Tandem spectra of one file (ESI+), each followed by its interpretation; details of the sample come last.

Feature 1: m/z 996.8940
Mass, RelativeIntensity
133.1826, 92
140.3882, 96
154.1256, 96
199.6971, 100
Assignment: Tentative composition C64H118NO6+. A better scan would help confirm this. Some main peaks are unassigned, so the spectrum may be mixed. Eluted at 1270 s. Collision energy 30.

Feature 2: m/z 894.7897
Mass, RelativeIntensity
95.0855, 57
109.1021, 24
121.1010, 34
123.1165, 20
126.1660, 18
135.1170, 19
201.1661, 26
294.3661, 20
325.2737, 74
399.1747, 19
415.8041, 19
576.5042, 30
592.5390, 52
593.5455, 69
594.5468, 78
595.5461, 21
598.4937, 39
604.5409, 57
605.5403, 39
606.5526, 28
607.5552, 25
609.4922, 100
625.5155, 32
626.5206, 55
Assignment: Tentative composition C58H104NO5+. The spectrum may be mixed. Eluted at 1270 s. Collision energy 30.

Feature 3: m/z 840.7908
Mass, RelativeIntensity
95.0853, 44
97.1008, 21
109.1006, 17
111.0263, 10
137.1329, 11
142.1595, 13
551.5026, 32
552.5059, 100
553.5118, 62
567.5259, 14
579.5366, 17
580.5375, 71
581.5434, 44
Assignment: Tentative composition C52H104NO6+. The selected precursor is its M+2 isotope peak. Eluted at 1271 s. Collision energy 30.

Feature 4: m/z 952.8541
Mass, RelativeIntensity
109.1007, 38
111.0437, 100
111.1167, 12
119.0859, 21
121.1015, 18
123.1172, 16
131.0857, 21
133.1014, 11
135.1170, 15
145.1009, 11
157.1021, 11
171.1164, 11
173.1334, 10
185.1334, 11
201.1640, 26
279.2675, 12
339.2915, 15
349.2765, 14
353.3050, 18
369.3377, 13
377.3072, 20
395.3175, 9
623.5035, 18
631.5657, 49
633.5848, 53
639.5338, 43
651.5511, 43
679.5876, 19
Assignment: Low-mass fragments fit 171.1164 C13H15+, 145.1009 C11H13+, 135.1170 C10H15+, 133.1014 C10H13+, 131.0857 C10H11+, 111.1167 C8H15+, 111.0437 C6H7O2+, 109.1007 C8H13+. The spectrum may be mixed. Eluted at 1271 s. Collision energy 30.

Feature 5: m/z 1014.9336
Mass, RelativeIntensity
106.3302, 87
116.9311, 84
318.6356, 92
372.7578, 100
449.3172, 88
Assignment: Tentative composition C65H122NO6+. The selected precursor is its M+2 isotope peak. Eluted at 1271 s. Collision energy 30.

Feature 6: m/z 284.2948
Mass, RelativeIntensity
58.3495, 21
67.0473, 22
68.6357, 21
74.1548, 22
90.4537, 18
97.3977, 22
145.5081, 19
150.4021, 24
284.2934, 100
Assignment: Tentative composition C18H38NO+. A better scan would help confirm this. Some main peaks are unassigned, so the spectrum may be mixed. Eluted at 1271 s. Collision energy 30.

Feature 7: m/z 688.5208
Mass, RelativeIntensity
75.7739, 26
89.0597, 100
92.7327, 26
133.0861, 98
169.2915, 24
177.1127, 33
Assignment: Tentatively CCCCCCCCCCCCOCCOCCOCCOCCOCCOCCOCCOCCOCCOCCOCCO or a related isomer (C34H70O12, [M+NH4]+). (p = 0.69). Eluted at 1271 s. Collision energy 30.
Assigned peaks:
177.1127 C8H17O4+
133.0861 C6H13O3+
89.0597 C4H9O2+
Structure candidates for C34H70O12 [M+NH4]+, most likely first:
CCCCCCCCCCCCOCCOCCOCCOCCOCCOCCOCCOCCOCCOCCOCCO 0.69
other 0.31

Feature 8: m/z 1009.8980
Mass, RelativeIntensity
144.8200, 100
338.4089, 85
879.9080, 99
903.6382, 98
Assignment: Tentative composition C65H118NO6+. The selected precursor is its M+1 isotope peak. Eluted at 1271 s. Collision energy 30.

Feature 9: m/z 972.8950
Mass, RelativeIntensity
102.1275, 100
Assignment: Tentative composition C62H118NO6+. A better scan would help confirm this. (p = 0.89). Eluted at 1271 s. Collision energy 30.

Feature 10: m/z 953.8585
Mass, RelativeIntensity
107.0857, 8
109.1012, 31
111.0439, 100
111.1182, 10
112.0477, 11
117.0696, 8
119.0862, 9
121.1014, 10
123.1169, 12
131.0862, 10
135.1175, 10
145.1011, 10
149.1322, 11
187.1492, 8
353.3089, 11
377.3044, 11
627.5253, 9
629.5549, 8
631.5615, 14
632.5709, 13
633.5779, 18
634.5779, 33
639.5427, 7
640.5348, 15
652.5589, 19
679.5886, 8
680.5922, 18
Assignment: Low-mass fragments fit 149.1322 C11H17+, 145.1011 C11H13+, 123.1169 C9H15+, 121.1014 C9H13+, 117.0696 C9H9+, 111.0439 C6H7O2+, 109.1012 C8H13+, 107.0857 C8H11+. Eluted at 1272 s. Collision energy 30.

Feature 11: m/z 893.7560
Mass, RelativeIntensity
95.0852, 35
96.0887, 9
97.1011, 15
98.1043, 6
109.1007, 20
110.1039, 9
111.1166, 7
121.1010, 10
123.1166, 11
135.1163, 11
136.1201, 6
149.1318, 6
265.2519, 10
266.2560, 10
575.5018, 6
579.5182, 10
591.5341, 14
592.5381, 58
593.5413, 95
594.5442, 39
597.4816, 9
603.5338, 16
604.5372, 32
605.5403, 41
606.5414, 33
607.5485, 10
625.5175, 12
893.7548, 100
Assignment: Tentative composition C56H102NaO6+. (p = 0.81) The spectrum may be mixed. Eluted at 1272 s. Collision energy 30.
Assigned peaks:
893.7548 C56H102NaO6+ precursor
625.5175 C41H69O4+
603.5338 C39H71O4+
591.5341 C38H71O4+
575.5018 C37H67O4+
265.2519 C18H33O+
149.1318 C11H17+
135.1163 C10H15+
123.1166 C9H15+
121.1010 C9H13+
111.1166 C8H15+
109.1007 C8H13+
97.1011 C7H13+
95.0852 C7H11+

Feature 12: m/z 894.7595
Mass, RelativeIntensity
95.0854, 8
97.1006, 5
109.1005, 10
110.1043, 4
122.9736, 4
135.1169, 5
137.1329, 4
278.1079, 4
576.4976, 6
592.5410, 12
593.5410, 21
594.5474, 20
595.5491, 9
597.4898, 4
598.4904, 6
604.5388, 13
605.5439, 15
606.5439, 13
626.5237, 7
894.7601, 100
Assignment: Tentative composition C56H102NaO6+. The selected precursor is its M+1 isotope peak. The spectrum may be mixed. Eluted at 1272 s. Collision energy 30.

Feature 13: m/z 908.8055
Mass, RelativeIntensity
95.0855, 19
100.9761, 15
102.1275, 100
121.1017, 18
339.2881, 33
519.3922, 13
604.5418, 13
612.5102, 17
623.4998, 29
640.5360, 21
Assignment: Tentative composition C59H106NO5+. Another ion of the same compound would help confirm this. (p = 0.68) The spectrum may be mixed. Eluted at 1272 s. Collision energy 30.
Assigned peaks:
612.5102 C40H68O4+•
604.5418 C39H72O4+•
519.3922 C31H53NO5+•
339.2881 C21H39O3+
121.1017 C9H13+
102.1275 C6H16N+
95.0855 C7H11+

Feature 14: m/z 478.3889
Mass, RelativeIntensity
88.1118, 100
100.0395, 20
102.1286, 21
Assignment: The ion is C29H52NO4+. (p = 0.90). Eluted at 1272 s. Collision energy 30.
Assigned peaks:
100.0395 C4H6NO2+
88.1118 C5H14N+

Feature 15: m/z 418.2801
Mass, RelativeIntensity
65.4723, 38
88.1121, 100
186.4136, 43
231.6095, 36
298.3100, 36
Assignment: Tentative composition C21H40NO7+. Another ion of the same compound would help confirm this. (p = 0.79). Eluted at 1273 s. Collision energy 30.
Assigned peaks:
88.1121 C5H14N+

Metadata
Organism or sample type: Caenorhabditis elegans
MS platform: Thermo Orbitrap ID-X Tribrid
Sample metadata: method: positive mode lipidomics, C18; genotype: osm-8(dr170) ptr-23(dr180) double mutant; material: whole worms (day 1 adults); time: day 1 adult; medium: NGM plates with OP50, 51 mM NaCl; chromatography: Reversed phase; Thermo Accucore Vanquish C18+ UHPLC (100 x 2.1mm, 1.5um)
Project: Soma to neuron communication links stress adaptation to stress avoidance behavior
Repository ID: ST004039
